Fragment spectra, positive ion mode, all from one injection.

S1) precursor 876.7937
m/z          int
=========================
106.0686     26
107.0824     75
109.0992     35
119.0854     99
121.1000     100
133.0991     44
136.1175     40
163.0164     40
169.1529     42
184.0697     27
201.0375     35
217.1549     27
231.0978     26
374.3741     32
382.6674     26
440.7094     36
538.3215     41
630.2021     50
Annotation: Best ion formula, uncertain: C55H106NO6+. Elutes at 951 s. CE 68.

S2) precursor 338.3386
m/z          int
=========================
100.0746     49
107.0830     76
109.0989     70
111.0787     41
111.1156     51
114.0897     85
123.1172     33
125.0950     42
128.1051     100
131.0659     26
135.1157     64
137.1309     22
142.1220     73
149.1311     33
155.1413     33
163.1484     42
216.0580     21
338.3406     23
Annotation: A weak lead: FA 20:1 amide of dimethylamine, C22H43NO, [M+H]+. Estimated probability 0.80. Elutes at 954 s. CE 24.6.
Peak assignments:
100.0746 C5H10NO+
109.0989 C8H13+
111.0787 C7H11O+
111.1156 C8H15+
114.0897 C6H12NO+
125.0950 C8H13O+
128.1051 C7H14NO+
135.1157 C10H15+
137.1309 C10H17+
142.1220 C8H16NO+ (C14H28 lost)
149.1311 C11H17+ (C11H27NO lost)
155.1413 C10H19O+ (C12H25N lost)
338.3406 C22H44NO+ precursor

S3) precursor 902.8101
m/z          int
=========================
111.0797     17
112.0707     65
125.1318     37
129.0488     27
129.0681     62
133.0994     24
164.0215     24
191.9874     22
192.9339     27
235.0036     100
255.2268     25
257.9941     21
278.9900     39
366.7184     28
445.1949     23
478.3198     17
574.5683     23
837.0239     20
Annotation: Best ion formula, uncertain: C57H108NO6+. Elutes at 954 s. CE 70.

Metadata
Sample origin: Homo sapiens
Mass spectrometer: Agilent 6550 QTOF
Material: follicular fluid
Method: RPLC positive mode
Sample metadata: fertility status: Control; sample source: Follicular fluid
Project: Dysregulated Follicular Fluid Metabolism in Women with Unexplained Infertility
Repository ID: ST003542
